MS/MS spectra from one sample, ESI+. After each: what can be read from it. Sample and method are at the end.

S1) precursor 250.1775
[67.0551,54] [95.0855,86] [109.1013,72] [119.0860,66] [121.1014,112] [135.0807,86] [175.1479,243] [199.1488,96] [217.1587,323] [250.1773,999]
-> Fragments with one fitting formula: 109.1013 C8H13+, 95.0855 C7H11+. Retention time: 8.6 min.

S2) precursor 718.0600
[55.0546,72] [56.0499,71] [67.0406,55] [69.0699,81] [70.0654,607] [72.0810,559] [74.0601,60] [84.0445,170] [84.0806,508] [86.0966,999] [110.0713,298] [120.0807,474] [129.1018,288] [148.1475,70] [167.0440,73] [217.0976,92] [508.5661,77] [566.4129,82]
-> Fragments with one fitting formula: 120.0807 C8H10N+, 110.0713 C5H8N3+, 86.0966 C5H12N+, 84.0806 C5H10N+, 84.0445 C4H6NO+, 74.0601 C3H8NO+, 72.0810 C4H10N+, 70.0654 C4H8N+, 69.0699 C5H9+, 56.0499 C3H6N+, 55.0546 C4H7+. Possible markers: 120.0807 (phenylalanine immonium), 110.0713 (histidine immonium), 86.0966 (leucine or isoleucine immonium). Retention time: 5.4 min.

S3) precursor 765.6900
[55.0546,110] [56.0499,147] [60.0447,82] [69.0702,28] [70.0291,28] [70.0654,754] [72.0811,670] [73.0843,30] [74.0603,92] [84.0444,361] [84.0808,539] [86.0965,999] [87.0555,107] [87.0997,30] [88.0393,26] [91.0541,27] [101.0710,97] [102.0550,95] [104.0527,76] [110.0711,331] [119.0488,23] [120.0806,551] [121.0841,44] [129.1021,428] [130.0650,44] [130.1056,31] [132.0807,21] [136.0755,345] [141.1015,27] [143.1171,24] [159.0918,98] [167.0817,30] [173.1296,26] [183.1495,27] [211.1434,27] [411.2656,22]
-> Fragments with one fitting formula: 159.0918 C10H11N2+, 136.0755 C8H10NO+, 120.0806 C8H10N+, 110.0711 C5H8N3+, 102.0550 C4H8NO2+, 101.0710 C4H9N2O+, 87.0555 C3H7N2O+, 86.0965 C5H12N+, 84.0808 C5H10N+, 84.0444 C4H6NO+, 74.0603 C3H8NO+, 72.0811 C4H10N+, 70.0654 C4H8N+, 60.0447 C2H6NO+, 56.0499 C3H6N+, 55.0546 C4H7+. Possible markers: 136.0755 (tyrosine immonium), 120.0806 (phenylalanine immonium), 110.0711 (histidine immonium). Retention time: 4.7 min.

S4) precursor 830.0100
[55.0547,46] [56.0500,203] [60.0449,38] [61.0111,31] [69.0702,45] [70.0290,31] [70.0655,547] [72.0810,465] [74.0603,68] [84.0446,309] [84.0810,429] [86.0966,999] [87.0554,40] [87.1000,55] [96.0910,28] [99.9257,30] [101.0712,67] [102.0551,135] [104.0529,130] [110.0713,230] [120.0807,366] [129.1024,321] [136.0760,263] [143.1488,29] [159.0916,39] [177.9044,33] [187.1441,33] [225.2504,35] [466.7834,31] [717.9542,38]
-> Fragments with one fitting formula: 136.0760 C8H10NO+, 120.0807 C8H10N+, 110.0713 C5H8N3+, 102.0551 C4H8NO2+, 101.0712 C4H9N2O+, 86.0966 C5H12N+, 84.0810 C5H10N+, 84.0446 C4H6NO+, 74.0603 C3H8NO+, 72.0810 C4H10N+, 70.0655 C4H8N+, 56.0500 C3H6N+. Possible markers: 136.0760 (tyrosine immonium), 120.0807 (phenylalanine immonium), 110.0713 (histidine immonium). Retention time: 5.5 min.

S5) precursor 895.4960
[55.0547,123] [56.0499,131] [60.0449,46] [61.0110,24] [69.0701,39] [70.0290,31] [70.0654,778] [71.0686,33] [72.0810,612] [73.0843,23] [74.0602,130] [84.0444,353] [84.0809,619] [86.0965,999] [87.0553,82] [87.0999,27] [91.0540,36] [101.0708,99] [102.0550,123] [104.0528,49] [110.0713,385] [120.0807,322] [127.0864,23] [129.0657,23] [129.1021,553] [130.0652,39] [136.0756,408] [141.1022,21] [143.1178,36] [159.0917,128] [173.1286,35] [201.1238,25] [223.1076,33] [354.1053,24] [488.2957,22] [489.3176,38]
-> Fragments with one fitting formula: 159.0917 C10H11N2+, 136.0756 C8H10NO+, 120.0807 C8H10N+, 110.0713 C5H8N3+, 102.0550 C4H8NO2+, 101.0708 C4H9N2O+, 87.0553 C3H7N2O+, 86.0965 C5H12N+, 84.0809 C5H10N+, 84.0444 C4H6NO+, 74.0602 C3H8NO+, 72.0810 C4H10N+, 70.0654 C4H8N+, 56.0499 C3H6N+, 55.0547 C4H7+. Possible markers: 136.0756 (tyrosine immonium), 120.0807 (phenylalanine immonium), 110.0713 (histidine immonium). Retention time: 4.6 min.

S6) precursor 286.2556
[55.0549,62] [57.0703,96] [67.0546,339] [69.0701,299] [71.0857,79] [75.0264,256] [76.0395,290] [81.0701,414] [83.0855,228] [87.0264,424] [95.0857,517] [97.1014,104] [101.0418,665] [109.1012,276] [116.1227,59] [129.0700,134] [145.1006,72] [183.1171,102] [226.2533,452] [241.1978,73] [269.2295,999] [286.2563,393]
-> Likely formula C17H35NS ([M+H]+, ion C17H36NS+). (p = 0.77). Retention time: 6.5 min.
Fragment ions: m/z 55.0549 C4H7+; m/z 57.0703 C4H9+; m/z 67.0546 C5H7+; m/z 69.0701 C5H9+; m/z 71.0857 C5H11+; m/z 75.0264 C3H7S+; m/z 81.0701 C6H9+; m/z 83.0855 C6H11+; m/z 87.0264 C4H7S+ (C13H29N lost); m/z 95.0857 C7H11+ (C10H25NS lost); m/z 97.1014 C7H13+ (C10H23NS lost); m/z 101.0418 C5H9S+ (C12H27N lost); m/z 109.1012 C8H13+ (C9H23NS lost); m/z 226.2533 C15H32N+ (C2H4S lost); m/z 241.1978 C15H29S+ (C2H7N lost); m/z 269.2295 C17H33S+ (NH3 lost); m/z 286.2563 C17H36NS+ precursor
Chance of each structure for C17H35NS [M+H]+: CCCCCCCCCCCCCCC1NCCS1 (in silico): 0.17; 2-tridecylthiomorpholine, CCCCCCCCCCCCCC1CNCCS1: 0.05; none of these: 0.78

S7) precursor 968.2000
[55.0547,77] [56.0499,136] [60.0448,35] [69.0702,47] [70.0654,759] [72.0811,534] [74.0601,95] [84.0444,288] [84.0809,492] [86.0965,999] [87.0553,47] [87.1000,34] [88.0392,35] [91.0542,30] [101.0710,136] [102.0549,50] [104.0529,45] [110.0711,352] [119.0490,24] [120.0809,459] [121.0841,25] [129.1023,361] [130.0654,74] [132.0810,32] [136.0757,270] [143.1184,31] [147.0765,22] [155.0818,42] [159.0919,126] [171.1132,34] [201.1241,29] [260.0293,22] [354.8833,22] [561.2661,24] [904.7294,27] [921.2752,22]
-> Fragments with one fitting formula: 159.0919 C10H11N2+, 136.0757 C8H10NO+, 130.0654 C9H8N+, 120.0809 C8H10N+, 110.0711 C5H8N3+, 101.0710 C4H9N2O+, 86.0965 C5H12N+, 84.0809 C5H10N+, 84.0444 C4H6NO+, 74.0601 C3H8NO+, 72.0811 C4H10N+, 70.0654 C4H8N+, 56.0499 C3H6N+, 55.0547 C4H7+. Possible markers: 136.0757 (tyrosine immonium), 120.0809 (phenylalanine immonium), 110.0711 (histidine immonium). Retention time: 4.8 min.

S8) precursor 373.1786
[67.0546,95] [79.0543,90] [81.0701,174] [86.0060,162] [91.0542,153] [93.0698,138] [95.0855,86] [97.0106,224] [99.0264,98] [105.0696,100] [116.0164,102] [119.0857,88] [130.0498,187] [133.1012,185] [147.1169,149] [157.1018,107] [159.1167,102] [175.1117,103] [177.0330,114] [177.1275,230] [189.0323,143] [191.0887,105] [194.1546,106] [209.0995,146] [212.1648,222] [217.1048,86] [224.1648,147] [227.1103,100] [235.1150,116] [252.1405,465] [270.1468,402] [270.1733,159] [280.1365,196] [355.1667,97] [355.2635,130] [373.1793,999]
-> Tentative formulas, best first: C17H29N2O5S+ (96% of fragment height). The first would be C17H28N2O5S as [M+H]+. Under C17H29N2O5S+: main product ions: 280.1365 C15H22NO2S+, 252.1405 C14H22NOS+, 235.1150 C14H19OS+, 227.1103 C12H19O2S+, 224.1648 C13H22NO2+, 217.1048 C14H17S+, 212.1648 C12H22NO2+, 209.0995 C12H17OS+, 194.1546 C12H20NO+, 191.0887 C12H15S+, 189.0323 C6H9N2O3S+, 177.1275 C12H17O+, 175.1117 C12H15O+, 159.1167 C12H15+, 157.1018 C12H13+, 147.1169 C11H15+, 133.1012 C10H13+, 130.0498 C5H8NO3+, 119.0857 C9H11+, 116.0164 C4H6NOS+, 105.0696 C8H9+, 99.0264 C5H7S+, 97.0106 C5H5S+, 95.0855 C7H11+, 93.0698 C7H9+, 91.0542 C7H7+, 86.0060 C3H4NS+, 81.0701 C6H9+, 79.0543 C6H7+, 67.0546 C5H7+. Retention time: 4.0 min.

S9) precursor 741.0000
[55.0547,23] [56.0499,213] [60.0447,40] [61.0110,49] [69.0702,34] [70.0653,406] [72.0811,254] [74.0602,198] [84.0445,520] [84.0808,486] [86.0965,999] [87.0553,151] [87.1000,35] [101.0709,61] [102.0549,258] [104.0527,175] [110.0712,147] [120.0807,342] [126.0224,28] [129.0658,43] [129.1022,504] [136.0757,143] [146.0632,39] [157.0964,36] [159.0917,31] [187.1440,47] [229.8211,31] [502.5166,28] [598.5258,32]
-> Fragments with one fitting formula: 136.0757 C8H10NO+, 120.0807 C8H10N+, 110.0712 C5H8N3+, 102.0549 C4H8NO2+, 101.0709 C4H9N2O+, 87.0553 C3H7N2O+, 86.0965 C5H12N+, 84.0808 C5H10N+, 84.0445 C4H6NO+, 74.0602 C3H8NO+, 72.0811 C4H10N+, 70.0653 C4H8N+, 56.0499 C3H6N+. Possible markers: 120.0807 (phenylalanine immonium), 86.0965 (leucine or isoleucine immonium), 84.0808 (lysine or pipecolate immonium). Retention time: 4.2 min.

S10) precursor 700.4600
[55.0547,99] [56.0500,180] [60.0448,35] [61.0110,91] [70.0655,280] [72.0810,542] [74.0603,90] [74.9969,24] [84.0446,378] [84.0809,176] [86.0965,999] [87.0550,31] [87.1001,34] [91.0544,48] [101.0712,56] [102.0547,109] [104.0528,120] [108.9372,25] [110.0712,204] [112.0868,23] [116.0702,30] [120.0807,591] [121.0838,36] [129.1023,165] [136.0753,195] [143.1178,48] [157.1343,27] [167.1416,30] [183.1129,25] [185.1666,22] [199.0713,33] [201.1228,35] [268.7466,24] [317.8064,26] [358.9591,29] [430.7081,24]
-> Fragments with one fitting formula: 120.0807 C8H10N+, 110.0712 C5H8N3+, 102.0547 C4H8NO2+, 101.0712 C4H9N2O+, 86.0965 C5H12N+, 84.0809 C5H10N+, 84.0446 C4H6NO+, 74.0603 C3H8NO+, 72.0810 C4H10N+, 70.0655 C4H8N+, 56.0500 C3H6N+, 55.0547 C4H7+. Possible markers: 120.0807 (phenylalanine immonium), 110.0712 (histidine immonium), 86.0965 (leucine or isoleucine immonium). Retention time: 5.4 min.

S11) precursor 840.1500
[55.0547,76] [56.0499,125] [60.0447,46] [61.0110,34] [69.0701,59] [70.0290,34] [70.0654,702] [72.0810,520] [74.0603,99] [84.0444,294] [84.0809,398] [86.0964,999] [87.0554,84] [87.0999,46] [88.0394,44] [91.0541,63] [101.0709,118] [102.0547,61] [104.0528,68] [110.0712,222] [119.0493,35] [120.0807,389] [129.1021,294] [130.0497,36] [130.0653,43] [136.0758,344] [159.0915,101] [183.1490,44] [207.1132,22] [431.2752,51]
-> Fragments with one fitting formula: 159.0915 C10H11N2+, 136.0758 C8H10NO+, 120.0807 C8H10N+, 110.0712 C5H8N3+, 102.0547 C4H8NO2+, 101.0709 C4H9N2O+, 91.0541 C7H7+, 87.0554 C3H7N2O+, 86.0964 C5H12N+, 84.0809 C5H10N+, 84.0444 C4H6NO+, 74.0603 C3H8NO+, 72.0810 C4H10N+, 70.0654 C4H8N+, 69.0701 C5H9+, 56.0499 C3H6N+, 55.0547 C4H7+. Possible markers: 136.0758 (tyrosine immonium), 120.0807 (phenylalanine immonium), 110.0712 (histidine immonium). Retention time: 4.7 min.

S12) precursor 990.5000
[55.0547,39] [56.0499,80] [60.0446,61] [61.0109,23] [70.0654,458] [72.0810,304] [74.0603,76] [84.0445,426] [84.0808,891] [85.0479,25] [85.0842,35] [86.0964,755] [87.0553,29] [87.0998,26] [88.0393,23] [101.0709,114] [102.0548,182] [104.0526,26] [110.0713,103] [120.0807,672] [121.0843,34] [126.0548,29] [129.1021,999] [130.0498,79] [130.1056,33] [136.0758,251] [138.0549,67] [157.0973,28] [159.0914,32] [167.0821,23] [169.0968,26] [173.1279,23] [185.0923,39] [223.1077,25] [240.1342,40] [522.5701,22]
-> Fragments with one fitting formula: 138.0549 C7H8NO2+, 136.0758 C8H10NO+, 130.0498 C5H8NO3+, 120.0807 C8H10N+, 110.0713 C5H8N3+, 102.0548 C4H8NO2+, 101.0709 C4H9N2O+, 86.0964 C5H12N+, 84.0808 C5H10N+, 84.0445 C4H6NO+, 74.0603 C3H8NO+, 72.0810 C4H10N+, 70.0654 C4H8N+, 60.0446 C2H6NO+, 56.0499 C3H6N+. Possible markers: 136.0758 (tyrosine immonium), 120.0807 (phenylalanine immonium), 86.0964 (leucine or isoleucine immonium). Retention time: 5.0 min.

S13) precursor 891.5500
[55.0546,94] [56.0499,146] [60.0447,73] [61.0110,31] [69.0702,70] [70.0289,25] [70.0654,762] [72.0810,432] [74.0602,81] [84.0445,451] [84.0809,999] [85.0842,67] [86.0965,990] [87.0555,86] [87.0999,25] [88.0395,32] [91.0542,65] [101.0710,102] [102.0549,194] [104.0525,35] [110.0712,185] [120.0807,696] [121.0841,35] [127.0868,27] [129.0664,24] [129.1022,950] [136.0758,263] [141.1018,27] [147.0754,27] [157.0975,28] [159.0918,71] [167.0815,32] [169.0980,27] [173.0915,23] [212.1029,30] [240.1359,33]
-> Fragments with one fitting formula: 159.0918 C10H11N2+, 136.0758 C8H10NO+, 120.0807 C8H10N+, 110.0712 C5H8N3+, 102.0549 C4H8NO2+, 101.0710 C4H9N2O+, 91.0542 C7H7+, 87.0555 C3H7N2O+, 86.0965 C5H12N+, 84.0809 C5H10N+, 84.0445 C4H6NO+, 74.0602 C3H8NO+, 72.0810 C4H10N+, 70.0654 C4H8N+, 69.0702 C5H9+, 60.0447 C2H6NO+, 56.0499 C3H6N+, 55.0546 C4H7+. Possible markers: 136.0758 (tyrosine immonium), 120.0807 (phenylalanine immonium), 110.0712 (histidine immonium). Retention time: 5.1 min.

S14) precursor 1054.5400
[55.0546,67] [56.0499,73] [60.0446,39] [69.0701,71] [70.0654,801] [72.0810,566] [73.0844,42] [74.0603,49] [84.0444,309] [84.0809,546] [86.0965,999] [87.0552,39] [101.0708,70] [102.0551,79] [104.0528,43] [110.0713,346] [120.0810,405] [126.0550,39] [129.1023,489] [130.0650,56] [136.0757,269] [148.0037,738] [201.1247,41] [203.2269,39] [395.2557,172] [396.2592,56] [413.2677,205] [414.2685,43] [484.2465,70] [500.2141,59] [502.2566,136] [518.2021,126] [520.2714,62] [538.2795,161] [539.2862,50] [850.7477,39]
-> Fragments with one fitting formula: 136.0757 C8H10NO+, 130.0650 C9H8N+, 120.0810 C8H10N+, 110.0713 C5H8N3+, 102.0551 C4H8NO2+, 101.0708 C4H9N2O+, 86.0965 C5H12N+, 84.0809 C5H10N+, 84.0444 C4H6NO+, 72.0810 C4H10N+, 70.0654 C4H8N+, 69.0701 C5H9+, 56.0499 C3H6N+, 55.0546 C4H7+. Possible markers: 136.0757 (tyrosine immonium), 120.0810 (phenylalanine immonium), 110.0713 (histidine immonium). Retention time: 4.6 min.

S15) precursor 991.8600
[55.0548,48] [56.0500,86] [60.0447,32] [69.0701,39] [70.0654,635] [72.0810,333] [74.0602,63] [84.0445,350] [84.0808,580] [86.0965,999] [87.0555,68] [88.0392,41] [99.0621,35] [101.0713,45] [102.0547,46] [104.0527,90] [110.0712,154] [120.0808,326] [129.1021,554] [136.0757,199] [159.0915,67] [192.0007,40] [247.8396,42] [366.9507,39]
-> Fragments with one fitting formula: 159.0915 C10H11N2+, 136.0757 C8H10NO+, 120.0808 C8H10N+, 110.0712 C5H8N3+, 87.0555 C3H7N2O+, 86.0965 C5H12N+, 84.0808 C5H10N+, 84.0445 C4H6NO+, 74.0602 C3H8NO+, 72.0810 C4H10N+, 70.0654 C4H8N+, 56.0500 C3H6N+. Possible markers: 136.0757 (tyrosine immonium), 120.0808 (phenylalanine immonium), 110.0712 (histidine immonium). Retention time: 4.4 min.

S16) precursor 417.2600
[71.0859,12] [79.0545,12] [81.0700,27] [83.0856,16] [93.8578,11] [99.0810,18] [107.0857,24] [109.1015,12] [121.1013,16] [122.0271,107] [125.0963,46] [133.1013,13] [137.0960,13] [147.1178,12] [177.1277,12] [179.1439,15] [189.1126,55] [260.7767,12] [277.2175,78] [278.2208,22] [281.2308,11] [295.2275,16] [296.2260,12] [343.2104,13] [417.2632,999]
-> Fragments with one fitting formula: 137.0960 C9H13O+, 133.1013 C10H13+, 125.0963 C8H13O+, 121.1013 C9H13+, 109.1015 C8H13+, 107.0857 C8H11+, 99.0810 C6H11O+, 83.0856 C6H11+, 81.0700 C6H9+, 79.0545 C6H7+, 71.0859 C5H11+. Retention time: 4.5 min.

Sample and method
Organism: Mus musculus
Acquired on: Q Exactive
This injection: method: reverse phase C18, positive ESI, Q Exactive; material: duodenum; extract: methanol-water (1:1)
Title: ABX 3D Mouse Plates 1-16
